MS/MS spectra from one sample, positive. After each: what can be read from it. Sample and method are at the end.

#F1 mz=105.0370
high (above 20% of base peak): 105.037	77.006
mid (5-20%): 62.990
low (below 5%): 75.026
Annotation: Likely formula C4H8OS ([M+H]+, ion C4H9OS+). Confidence 0.89. RT = 7.4 min CE 30.
Assigned peaks: 62.990: CH3OS+ | 75.026: C3H7S+ | 77.006: C2H5OS+ | 105.037: C4H9OS+ precursor
Chance of each structure for C4H8OS [M+H]+: tetrahydrothiophene 1-oxide, O=S1CCCC1: 0.38 | not listed: 0.62

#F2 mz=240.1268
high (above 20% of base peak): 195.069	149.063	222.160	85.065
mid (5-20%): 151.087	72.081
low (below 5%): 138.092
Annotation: Ion formula probably C9H22NO4S+. Confidence 0.84. RT = 7.4 min CE 30.
Assigned peaks: 72.081: C4H10N+ | 85.065: C5H9O+ | 149.063: C6H13O2S+ | 195.069: C7H15O4S+

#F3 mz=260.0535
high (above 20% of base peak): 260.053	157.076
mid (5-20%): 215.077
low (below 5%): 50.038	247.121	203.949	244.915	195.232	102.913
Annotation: Ion formula probably C6H15NO8P+. This scan alone may not settle the call. RT = 7.5 min CE 30.

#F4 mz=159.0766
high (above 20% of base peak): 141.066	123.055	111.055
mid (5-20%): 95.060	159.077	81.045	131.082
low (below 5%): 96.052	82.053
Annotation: Likely 1-(1H-imidazol-4-yl)propane-1,2,3-triol, OCC(O)C(O)c1c[nH]cn1 (C6H10N2O3, [M+H]+). Class: Azoles. Confidence 0.75. RT = 7.4 min CE 30.
Assigned peaks: 81.045: C4H5N2+ | 95.060: C5H7N2+ | 111.055: C5H7N2O+ | 123.055: C6H7N2O+ | 131.082: C5H11N2O2+ | 141.066: C6H9N2O2+ | 159.077: C6H11N2O3+ precursor
Chance of each structure for C6H10N2O3 [M+H]+: 1-(1H-imidazol-4-yl)propane-1,2,3-triol, OCC(O)C(O)c1c[nH]cn1: 0.75 | not listed: 0.25

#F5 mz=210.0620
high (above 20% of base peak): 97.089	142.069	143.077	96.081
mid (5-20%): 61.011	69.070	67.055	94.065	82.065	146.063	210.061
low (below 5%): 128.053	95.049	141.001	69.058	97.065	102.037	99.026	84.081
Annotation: Candidate ion formulas, none certain: C7H16NO2S2+, score 0.86. If right, neutral C7H15NO2S2, [M+H]+. Under C7H16NO2S2+: peaks explained: 146.063 C6H12NOS+, 142.069 C7H12NS+, 128.053 C6H10NS+, 96.081 C6H10N+, 94.065 C6H8N+, 82.065 C5H8N+, 69.070 C5H9+, 67.055 C5H7+, 61.011 C2H5S+. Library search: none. RT = 7.5 min CE 30.

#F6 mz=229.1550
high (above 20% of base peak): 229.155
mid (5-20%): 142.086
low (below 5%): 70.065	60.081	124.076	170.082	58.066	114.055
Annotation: Likely Tmap, CC(C(=O)N1CCCC1C(=O)[O-])[N+](C)(C)C (C11H21N2O3, [M]+). Class: Carboxylic acids and derivatives. Confidence 0.71. RT = 7.5 min CE 30.
Assigned peaks: 58.066: C3H8N+ | 60.081: C3H10N+ protonated trimethylamine | 70.065: C4H8N+ pyrrolinium (proline/pyrrolidine immonium) | 114.055: C5H8NO2+ | 124.076: C7H10NO+ | 142.086: C7H12NO2+ | 170.082: C8H12NO3+ | 229.155: C11H21N2O3+ precursor
Chance of each structure for C11H20N2O3 [M]+: Tmap, CC(C(=O)N1CCCC1C(=O)[O-])[N+](C)(C)C: 0.71 | not listed: 0.29

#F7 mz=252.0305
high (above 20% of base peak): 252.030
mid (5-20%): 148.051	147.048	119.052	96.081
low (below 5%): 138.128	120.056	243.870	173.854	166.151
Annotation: No confident formula. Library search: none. RT = 7.5 min CE 30.

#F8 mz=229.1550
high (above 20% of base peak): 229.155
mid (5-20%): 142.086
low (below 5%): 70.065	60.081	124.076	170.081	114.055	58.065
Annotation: Likely Tmap, CC(C(=O)N1CCCC1C(=O)[O-])[N+](C)(C)C (C11H21N2O3, [M]+). Class: Carboxylic acids and derivatives. Confidence 0.71. RT = 7.4 min CE 30.
Assigned peaks: 58.065: C3H8N+ | 60.081: C3H10N+ protonated trimethylamine | 70.065: C4H8N+ pyrrolinium (proline/pyrrolidine immonium) | 114.055: C5H8NO2+ | 124.076: C7H10NO+ | 142.086: C7H12NO2+ | 170.081: C8H12NO3+ | 229.155: C11H21N2O3+ precursor
Chance of each structure for C11H20N2O3 [M]+: Tmap, CC(C(=O)N1CCCC1C(=O)[O-])[N+](C)(C)C: 0.71 | not listed: 0.29

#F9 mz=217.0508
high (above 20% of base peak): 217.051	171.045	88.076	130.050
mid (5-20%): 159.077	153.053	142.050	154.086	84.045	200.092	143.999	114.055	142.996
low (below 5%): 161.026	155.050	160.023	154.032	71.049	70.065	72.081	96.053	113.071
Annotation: Precursor loses CH2O2 to 171.045. Small ions: 154.086 C8H12NO2+, 142.050 C6H8NO3+, 114.055 C5H8NO2+, 84.045 C4H6NO+. No confident formula. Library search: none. RT = 7.5 min CE 30.

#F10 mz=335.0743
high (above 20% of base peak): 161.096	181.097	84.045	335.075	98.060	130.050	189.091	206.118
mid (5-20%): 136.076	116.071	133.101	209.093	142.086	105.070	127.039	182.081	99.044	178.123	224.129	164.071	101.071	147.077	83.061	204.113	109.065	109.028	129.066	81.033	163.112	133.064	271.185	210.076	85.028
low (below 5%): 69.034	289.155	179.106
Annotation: Ion formula probably C11H20KO9+. Another ion of the same compound would help confirm this. RT = 7.5 min CE 30.

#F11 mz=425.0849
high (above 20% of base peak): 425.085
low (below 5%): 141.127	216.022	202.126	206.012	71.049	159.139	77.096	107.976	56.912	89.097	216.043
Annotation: The ion is C17H22KO10+. Another ion of the same compound would help confirm this. RT = 7.5 min CE 30.

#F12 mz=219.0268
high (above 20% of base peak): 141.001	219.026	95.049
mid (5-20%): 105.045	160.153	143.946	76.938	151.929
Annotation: Small ions: 95.049 C6H7O+. No confident formula. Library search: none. RT = 7.5 min CE 30.

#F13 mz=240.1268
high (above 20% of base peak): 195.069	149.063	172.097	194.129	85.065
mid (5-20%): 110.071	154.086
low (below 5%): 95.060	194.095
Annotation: Precursor loses C2H7N to 195.069, C3H9NO2 to 149.063. Candidate ion formulas, none certain: C9H22NO4S+, score 0.63. Under C9H22NO4S+: main product ions: 195.069 C7H15O4S+, 172.097 C8H14NO3+, 154.086 C8H12NO2+, 149.063 C6H13O2S+, 85.065 C5H9O+. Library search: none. RT = 7.5 min CE 30.

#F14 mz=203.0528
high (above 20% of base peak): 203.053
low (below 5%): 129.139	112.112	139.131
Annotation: Ion formula probably C6H12NaO6+. This scan alone may not settle the call. RT = 7.5 min CE 30.

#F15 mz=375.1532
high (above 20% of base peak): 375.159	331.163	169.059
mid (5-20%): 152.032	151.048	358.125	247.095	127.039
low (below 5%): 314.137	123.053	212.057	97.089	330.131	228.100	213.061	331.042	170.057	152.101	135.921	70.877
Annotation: Precursor loses CO2 to 331.163. Candidate ion formulas, none certain: C17H24N2NaO6+, score 0.74. If right, neutral C17H24N2O6, [M+Na]+. Under C17H24N2NaO6+: main product ions: 331.163 C16H24N2NaO4+, 330.131 C16H21NNaO5+, 314.137 C16H21NNaO4+, 247.095 C12H16NaO4+, 228.100 C12H15NNaO2+, 169.059 C5H10N2NaO3+, 152.032 C5H7NNaO3+, 151.048 C5H8N2NaO2+, 127.039 C6H7O3+, 123.053 C4H8N2NaO+. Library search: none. RT = 7.5 min CE 30.

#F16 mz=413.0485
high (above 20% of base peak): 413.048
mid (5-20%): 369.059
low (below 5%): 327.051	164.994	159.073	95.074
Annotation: Likely formula C15H18O11 ([M+K]+, ion C15H18KO11+). Another ion of the same compound would help confirm this. Confidence 0.85. RT = 7.4 min CE 30.
Assigned peaks: 369.059: C14H18KO9+ | 413.048: C15H18KO11+ precursor

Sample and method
Sample origin: Arabidopsis thaliana
MS platform: Thermo Q Exactive HF hybrid Orbitrap
Sample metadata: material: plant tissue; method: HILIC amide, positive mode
Study: Arabidopsis Nit1 knockout metabolomics
Accession: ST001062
